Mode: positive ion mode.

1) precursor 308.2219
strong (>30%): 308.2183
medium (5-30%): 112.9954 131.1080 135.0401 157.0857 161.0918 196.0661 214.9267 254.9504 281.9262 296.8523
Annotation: Composition C16H31NNaO3+; not identified further. This ion alone may not settle the call. Eluted at 374 s.

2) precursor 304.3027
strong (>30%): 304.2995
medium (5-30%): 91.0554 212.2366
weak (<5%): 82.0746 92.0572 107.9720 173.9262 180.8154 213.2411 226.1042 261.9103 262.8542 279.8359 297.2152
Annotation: Composition C21H38N+; not identified further. Eluted at 343 s.

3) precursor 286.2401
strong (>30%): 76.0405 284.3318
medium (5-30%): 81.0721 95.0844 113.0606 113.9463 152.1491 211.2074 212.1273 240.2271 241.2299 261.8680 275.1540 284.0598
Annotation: Small ions: 113.0606 C6H9O2+. Formula: undetermined. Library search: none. Eluted at 380 s.

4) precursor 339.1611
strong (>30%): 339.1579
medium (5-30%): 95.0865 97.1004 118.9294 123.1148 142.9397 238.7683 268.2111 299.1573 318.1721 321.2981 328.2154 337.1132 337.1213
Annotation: Small ions: 97.1004 C7H13+, 95.0865 C7H11+. Formula: undetermined. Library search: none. Eluted at 372 s.

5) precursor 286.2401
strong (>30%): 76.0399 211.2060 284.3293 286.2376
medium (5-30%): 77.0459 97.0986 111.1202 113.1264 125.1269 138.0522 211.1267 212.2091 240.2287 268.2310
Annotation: [M+H]+ of C16H31NO3; probably Gly-C14:0, CCCCCCCCCCCCCC(=O)NCC(=O)O or a near isomer. Class: Carboxylic acids and derivatives. (p = 0.90). Eluted at 376 s.
Peak assignments: 76.0399 C2H6NO2+ | 211.2060 C14H27O+ (C2H5NO2 lost) | 286.2376 C16H32NO3+ (precursor)
Chance of each structure for C16H31NO3 [M+H]+: 32% Gly-C14:0, CCCCCCCCCCCCCC(=O)NCC(=O)O | 68% none of these

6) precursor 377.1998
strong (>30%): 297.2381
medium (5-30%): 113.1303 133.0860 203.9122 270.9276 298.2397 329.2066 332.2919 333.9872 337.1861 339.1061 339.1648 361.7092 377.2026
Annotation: Tentative composition C16H34NaO6S+. This scan alone may not settle the call. Much of the strong signal is not assigned to this ion. Eluted at 362 s.

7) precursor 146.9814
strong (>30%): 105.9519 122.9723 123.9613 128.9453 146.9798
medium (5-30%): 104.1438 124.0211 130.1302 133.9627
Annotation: Reads as inorganic or metal-containing ion. (p = 0.80). Eluted at 358 s.

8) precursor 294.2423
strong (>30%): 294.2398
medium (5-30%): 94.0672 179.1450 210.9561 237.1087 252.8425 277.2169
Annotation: Composition C16H33NNaO2+; not identified further. This ion alone may not settle the call. Eluted at 370 s.

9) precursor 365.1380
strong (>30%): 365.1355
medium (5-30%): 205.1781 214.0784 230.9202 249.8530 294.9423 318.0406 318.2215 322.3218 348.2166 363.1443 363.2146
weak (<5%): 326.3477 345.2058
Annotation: Tentative composition C20H22NaO5+. This ion alone may not settle the call. Eluted at 363 s.

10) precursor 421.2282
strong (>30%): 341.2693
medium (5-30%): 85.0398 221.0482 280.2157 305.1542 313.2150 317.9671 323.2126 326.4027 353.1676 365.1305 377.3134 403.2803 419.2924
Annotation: Tentative composition C18H38NaO7S+. This scan alone may not settle the call. Eluted at 375 s.

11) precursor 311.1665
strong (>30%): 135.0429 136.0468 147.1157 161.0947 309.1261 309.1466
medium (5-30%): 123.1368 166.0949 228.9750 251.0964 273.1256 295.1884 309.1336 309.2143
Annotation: [M+H]+ of C20H22O3; best candidate, uncertain: Avobenzone, COc1ccc(C(=O)CC(=O)c2ccc(C(C)(C)C)cc2)cc1. Eluted at 366 s.

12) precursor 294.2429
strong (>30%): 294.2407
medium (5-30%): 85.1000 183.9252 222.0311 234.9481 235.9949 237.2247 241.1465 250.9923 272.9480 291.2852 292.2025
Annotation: Composition C16H33NNaO2+; not identified further. This ion alone may not settle the call. Eluted at 368 s.

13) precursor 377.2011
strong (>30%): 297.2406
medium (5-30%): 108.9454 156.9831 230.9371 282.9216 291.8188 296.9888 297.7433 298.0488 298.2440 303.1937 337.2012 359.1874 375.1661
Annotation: Tentative composition C16H34NaO6S+. (p = 0.55). Eluted at 360 s.
Peak assignments: 297.2406 C16H34NaO3+ (SO3 lost) | 359.1874 C16H32NaO5S+ (H2O lost)
Chance of each structure for C16H34O6S [M+Na]+: 38% 2-(2-dodecoxyethoxy)ethyl hydrogen sulfate, CCCCCCCCCCCCOCCOCCOS(=O)(=O)O | 62% none of these

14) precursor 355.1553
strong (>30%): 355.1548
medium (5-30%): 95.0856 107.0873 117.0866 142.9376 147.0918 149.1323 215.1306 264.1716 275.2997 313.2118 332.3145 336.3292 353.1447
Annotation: Small ions: 149.1323 C11H17+, 95.0856 C7H11+. Formula: undetermined. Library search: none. Eluted at 352 s.

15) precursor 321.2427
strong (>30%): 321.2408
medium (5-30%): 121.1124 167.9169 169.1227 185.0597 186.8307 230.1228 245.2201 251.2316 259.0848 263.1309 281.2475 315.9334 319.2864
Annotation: Tentative composition C18H34NaO3+. This ion alone may not settle the call. Eluted at 377 s.

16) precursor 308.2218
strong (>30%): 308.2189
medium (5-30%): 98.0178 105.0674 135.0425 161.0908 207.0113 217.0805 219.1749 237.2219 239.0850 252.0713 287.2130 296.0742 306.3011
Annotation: Composition C16H31NNaO3+; not identified further. This ion alone may not settle the call. Eluted at 372 s.

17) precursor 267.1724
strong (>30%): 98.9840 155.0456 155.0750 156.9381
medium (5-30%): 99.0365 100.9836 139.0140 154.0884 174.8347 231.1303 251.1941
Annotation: Composition C12H28O4P+; not identified further. This scan alone may not settle the call. Much of the strong signal is not assigned to this ion. Eluted at 356 s.

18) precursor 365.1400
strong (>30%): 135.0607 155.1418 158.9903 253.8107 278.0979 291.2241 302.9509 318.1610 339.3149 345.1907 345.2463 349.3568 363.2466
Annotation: Tentative composition C20H22NaO5+. This ion alone may not settle the call. Much of the strong signal is not assigned to this ion. Eluted at 362 s.

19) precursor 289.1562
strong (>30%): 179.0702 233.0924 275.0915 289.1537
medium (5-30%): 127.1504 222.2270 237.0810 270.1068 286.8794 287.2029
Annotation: Tentative composition C12H27NaO4P+. This ion alone may not settle the call. Much of the strong signal is not assigned to this ion. Eluted at 350 s.

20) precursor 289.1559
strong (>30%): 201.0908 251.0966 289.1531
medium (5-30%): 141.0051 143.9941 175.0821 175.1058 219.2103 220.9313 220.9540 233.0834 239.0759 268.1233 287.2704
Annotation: Composition C12H27NaO4P+; not identified further. This ion alone may not settle the call. Much of the strong signal is not assigned to this ion. Eluted at 354 s.

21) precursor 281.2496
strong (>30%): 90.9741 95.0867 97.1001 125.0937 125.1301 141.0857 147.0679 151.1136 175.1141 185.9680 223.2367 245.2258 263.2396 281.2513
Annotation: Composition C18H33O2+; not identified further. Much of the strong signal is not assigned to this ion. Eluted at 375 s.

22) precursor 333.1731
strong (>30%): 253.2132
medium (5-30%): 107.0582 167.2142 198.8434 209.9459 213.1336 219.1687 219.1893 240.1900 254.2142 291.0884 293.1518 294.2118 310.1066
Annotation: Tentative composition C14H30NaO5S+. This scan alone may not settle the call. Much of the strong signal is not assigned to this ion. Eluted at 349 s.

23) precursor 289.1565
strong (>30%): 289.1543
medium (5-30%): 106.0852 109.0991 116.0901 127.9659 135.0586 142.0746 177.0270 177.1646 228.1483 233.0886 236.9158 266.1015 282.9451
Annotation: Composition C12H27NaO4P+; not identified further. This ion alone may not settle the call. Eluted at 353 s.

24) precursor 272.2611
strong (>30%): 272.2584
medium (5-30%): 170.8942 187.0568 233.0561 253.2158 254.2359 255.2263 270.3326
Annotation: Composition C16H34NO2+; not identified further. Eluted at 370 s.

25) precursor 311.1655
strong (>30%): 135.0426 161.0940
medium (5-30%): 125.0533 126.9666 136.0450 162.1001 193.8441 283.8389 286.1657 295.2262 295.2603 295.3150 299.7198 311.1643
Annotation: Tentative composition C20H23O3+. Much of the strong signal is not assigned to this ion. Eluted at 369 s.

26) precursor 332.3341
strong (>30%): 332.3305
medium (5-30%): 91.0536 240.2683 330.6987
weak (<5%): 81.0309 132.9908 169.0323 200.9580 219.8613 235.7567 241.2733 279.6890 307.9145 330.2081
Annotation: [M]+ of C23H42N; a weak lead is Benzyl-dimethyl-tetradecylammonium, CCCCCCCCCCCCCC[N+](C)(C)Cc1ccccc1 or something close to it. Eluted at 380 s.

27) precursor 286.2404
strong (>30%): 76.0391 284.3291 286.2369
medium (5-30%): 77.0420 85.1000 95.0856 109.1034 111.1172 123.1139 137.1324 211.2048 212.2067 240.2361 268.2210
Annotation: [M+H]+ of C16H31NO3; probably Gly-C14:0, CCCCCCCCCCCCCC(=O)NCC(=O)O or a near isomer. Class: Carboxylic acids and derivatives. This scan alone may not settle the call. (p = 0.84). Eluted at 377 s.
Peak assignments: 76.0391 C2H6NO2+ | 85.1000 C6H13+ | 95.0856 C7H11+ | 111.1172 C8H15+ | 137.1324 C10H17+ | 211.2048 C14H27O+ (C2H5NO2 lost) | 286.2369 C16H32NO3+ (precursor)
Chance of each structure for C16H31NO3 [M+H]+: 29% Gly-C14:0, CCCCCCCCCCCCCC(=O)NCC(=O)O | 71% none of these

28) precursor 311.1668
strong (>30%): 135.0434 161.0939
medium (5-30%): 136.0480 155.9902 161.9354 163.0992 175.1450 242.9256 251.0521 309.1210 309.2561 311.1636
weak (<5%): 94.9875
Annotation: [M+H]+ of C20H22O3; a weak lead is Avobenzone, COc1ccc(C(=O)CC(=O)c2ccc(C(C)(C)C)cc2)cc1 or something close to it. Class: Linear 1,3-diarylpropanoids. This scan alone may not settle the call. (p = 0.57). Eluted at 368 s.
Peak assignments: 135.0434 C8H7O2+ | 311.1636 C20H23O3+ (precursor)
Chance of each structure for C20H22O3 [M+H]+: 36% Avobenzone, COc1ccc(C(=O)CC(=O)c2ccc(C(C)(C)C)cc2)cc1 | 64% none of these

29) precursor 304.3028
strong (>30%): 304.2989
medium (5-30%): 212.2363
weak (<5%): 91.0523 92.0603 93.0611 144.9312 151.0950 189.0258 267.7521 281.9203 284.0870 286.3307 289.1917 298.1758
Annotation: Tentative composition C21H38N+. Eluted at 346 s.

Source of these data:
Organism: Homo sapiens
Mass spectrometer: maXis
Study design: Skin molecules were sampled by swabbing the hands of volunteers and their mobile phones to test whether traces of a person can be detected on objects. Runs cover several hand samples per volunteer plus one phone sample.
Extract: ethanol-water (1:1)
Material: hand skin swab
Clinical group: healthy
Method: C18 reverse phase, ESI positive, maXis
Project: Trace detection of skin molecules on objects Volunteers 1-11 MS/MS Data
